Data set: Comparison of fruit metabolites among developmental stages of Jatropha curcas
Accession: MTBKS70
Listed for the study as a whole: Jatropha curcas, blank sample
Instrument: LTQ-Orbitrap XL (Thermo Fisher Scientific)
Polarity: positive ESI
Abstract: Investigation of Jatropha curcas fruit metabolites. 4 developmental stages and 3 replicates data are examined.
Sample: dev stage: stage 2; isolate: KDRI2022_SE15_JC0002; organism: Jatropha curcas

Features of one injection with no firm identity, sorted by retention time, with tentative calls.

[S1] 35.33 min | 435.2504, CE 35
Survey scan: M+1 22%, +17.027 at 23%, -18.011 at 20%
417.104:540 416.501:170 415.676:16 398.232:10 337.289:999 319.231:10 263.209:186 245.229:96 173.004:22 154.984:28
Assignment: Ion formula probably C21H40O7P+. This scan alone may not settle the call. Some main peaks are unassigned, so the spectrum may be mixed.

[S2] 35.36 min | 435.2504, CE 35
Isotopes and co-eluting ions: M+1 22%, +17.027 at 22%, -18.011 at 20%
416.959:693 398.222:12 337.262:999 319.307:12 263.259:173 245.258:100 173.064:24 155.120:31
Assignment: Ion formula probably C21H40O7P+. This scan alone may not settle the call.

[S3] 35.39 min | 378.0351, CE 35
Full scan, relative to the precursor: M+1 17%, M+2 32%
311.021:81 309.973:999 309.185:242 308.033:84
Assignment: Reads as inorganic or metal-containing ion. This scan alone may not settle the call. (p = 0.78)

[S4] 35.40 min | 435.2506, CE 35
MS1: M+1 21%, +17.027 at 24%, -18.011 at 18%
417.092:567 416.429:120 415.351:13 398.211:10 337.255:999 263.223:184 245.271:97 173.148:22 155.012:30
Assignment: Ion formula probably C21H40O7P+. This scan alone may not settle the call.

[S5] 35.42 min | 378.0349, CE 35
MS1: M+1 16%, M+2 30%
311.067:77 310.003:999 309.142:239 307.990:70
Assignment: Reads as inorganic or metal-containing ion. This scan alone may not settle the call. (p = 0.78)

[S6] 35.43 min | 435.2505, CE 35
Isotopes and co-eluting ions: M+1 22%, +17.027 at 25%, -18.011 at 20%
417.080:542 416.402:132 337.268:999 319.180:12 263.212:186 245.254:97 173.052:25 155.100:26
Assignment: Ion formula probably C21H40O7P+. This scan alone may not settle the call. Some main peaks are unassigned, so the spectrum may be mixed.

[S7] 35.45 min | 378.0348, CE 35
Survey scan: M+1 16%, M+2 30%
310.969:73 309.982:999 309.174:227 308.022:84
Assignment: Reads as inorganic or metal-containing ion. (p = 0.65)

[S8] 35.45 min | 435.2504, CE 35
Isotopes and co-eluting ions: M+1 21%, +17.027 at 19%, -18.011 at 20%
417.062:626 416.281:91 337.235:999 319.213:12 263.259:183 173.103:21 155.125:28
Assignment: Probably LPA 18:2, C21H39O7P, as [M+H]+. This scan alone may not settle the call. (p = 0.71)

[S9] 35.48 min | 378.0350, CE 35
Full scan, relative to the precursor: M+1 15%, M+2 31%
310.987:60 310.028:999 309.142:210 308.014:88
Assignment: Reads as inorganic or metal-containing ion. This scan alone may not settle the call. (p = 0.78)

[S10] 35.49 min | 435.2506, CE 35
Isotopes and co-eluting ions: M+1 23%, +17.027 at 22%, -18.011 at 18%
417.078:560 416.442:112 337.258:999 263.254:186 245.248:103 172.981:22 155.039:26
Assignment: Ion formula probably C21H40O7P+. This scan alone may not settle the call.

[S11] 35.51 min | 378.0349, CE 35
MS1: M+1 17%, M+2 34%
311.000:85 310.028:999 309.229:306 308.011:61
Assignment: Reads as inorganic or metal-containing ion. This scan alone may not settle the call. (p = 0.78)

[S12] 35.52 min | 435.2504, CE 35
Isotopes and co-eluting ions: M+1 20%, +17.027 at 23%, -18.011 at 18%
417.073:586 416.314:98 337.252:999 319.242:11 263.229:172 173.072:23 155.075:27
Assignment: Probably LPA 18:2, C21H39O7P, as [M+H]+. This scan alone may not settle the call. (p = 0.71)

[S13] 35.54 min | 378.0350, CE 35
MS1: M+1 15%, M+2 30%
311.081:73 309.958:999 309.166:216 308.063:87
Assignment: Reads as inorganic or metal-containing ion. This scan alone may not settle the call. (p = 0.78)

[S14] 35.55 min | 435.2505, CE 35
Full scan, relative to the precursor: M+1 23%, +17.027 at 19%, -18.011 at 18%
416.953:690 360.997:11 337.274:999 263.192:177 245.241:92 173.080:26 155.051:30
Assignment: Neutral losses: H3PO4 to 337.274. Probably LPA 18:2, C21H39O7P, as [M+H]+. This scan alone may not settle the call. (p = 0.71)

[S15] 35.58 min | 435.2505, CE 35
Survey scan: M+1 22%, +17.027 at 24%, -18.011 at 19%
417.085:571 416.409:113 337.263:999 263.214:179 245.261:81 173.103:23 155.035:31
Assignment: Ion formula probably C21H40O7P+. This scan alone may not settle the call. Some main peaks are unassigned, so the spectrum may be mixed.

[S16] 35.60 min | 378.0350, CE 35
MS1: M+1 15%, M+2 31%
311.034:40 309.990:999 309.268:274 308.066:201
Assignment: Reads as inorganic or metal-containing ion. This scan alone may not settle the call. (p = 0.78)

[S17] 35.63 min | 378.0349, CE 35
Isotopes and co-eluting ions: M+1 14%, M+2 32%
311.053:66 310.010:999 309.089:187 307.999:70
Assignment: Reads as inorganic or metal-containing ion. This scan alone may not settle the call. (p = 0.78)

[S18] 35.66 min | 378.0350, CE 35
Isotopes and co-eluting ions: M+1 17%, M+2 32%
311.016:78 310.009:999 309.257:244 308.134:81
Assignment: Reads as inorganic or metal-containing ion. This scan alone may not settle the call. (p = 0.78)

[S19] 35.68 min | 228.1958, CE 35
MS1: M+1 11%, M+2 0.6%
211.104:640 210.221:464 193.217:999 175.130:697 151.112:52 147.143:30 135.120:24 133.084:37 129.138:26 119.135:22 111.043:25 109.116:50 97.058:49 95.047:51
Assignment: Ion formula probably C13H26NO2+. This scan alone may not settle the call. Some main peaks are unassigned, so the spectrum may be mixed.

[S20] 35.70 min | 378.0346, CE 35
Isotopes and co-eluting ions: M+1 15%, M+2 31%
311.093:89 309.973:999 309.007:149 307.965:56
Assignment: Reads as inorganic or metal-containing ion. (p = 0.65)

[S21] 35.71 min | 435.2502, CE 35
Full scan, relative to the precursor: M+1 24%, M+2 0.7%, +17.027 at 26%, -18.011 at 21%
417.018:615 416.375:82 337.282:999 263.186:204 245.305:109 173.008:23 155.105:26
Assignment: Ion formula probably C21H40O7P+. This scan alone may not settle the call. Some main peaks are unassigned, so the spectrum may be mixed.

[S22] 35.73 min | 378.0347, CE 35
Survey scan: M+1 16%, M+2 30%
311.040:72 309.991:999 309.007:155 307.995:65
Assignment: Reads as inorganic or metal-containing ion. This scan alone may not settle the call. (p = 0.78)

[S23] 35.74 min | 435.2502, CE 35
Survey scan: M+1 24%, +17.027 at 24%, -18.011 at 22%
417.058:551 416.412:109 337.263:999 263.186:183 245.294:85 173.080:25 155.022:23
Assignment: Ion formula probably C21H40O7P+. This scan alone may not settle the call. Some main peaks are unassigned, so the spectrum may be mixed.

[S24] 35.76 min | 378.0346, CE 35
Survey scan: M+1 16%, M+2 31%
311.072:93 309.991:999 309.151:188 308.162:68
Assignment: Reads as inorganic or metal-containing ion. This scan alone may not settle the call. (p = 0.78)

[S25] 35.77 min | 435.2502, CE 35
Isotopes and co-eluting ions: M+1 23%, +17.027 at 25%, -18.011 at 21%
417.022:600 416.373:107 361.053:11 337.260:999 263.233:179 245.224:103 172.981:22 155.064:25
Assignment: Ion formula probably C21H40O7P+. This scan alone may not settle the call.

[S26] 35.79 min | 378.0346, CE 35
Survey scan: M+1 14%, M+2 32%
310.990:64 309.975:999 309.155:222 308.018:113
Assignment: Reads as inorganic or metal-containing ion. This scan alone may not settle the call. (p = 0.78)

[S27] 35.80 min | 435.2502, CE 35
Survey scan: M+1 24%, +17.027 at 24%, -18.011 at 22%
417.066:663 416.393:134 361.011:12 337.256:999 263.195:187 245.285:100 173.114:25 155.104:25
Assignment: Ion formula probably C21H40O7P+. This scan alone may not settle the call.

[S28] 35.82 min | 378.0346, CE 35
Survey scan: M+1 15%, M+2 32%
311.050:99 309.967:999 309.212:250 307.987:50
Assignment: Reads as inorganic or metal-containing ion. This scan alone may not settle the call. (p = 0.78)

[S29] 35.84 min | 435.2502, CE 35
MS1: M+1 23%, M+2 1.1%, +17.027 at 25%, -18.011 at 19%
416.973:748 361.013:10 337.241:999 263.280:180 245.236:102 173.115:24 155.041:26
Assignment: Ion formula probably C21H40O7P+. This scan alone may not settle the call. Some main peaks are unassigned, so the spectrum may be mixed.
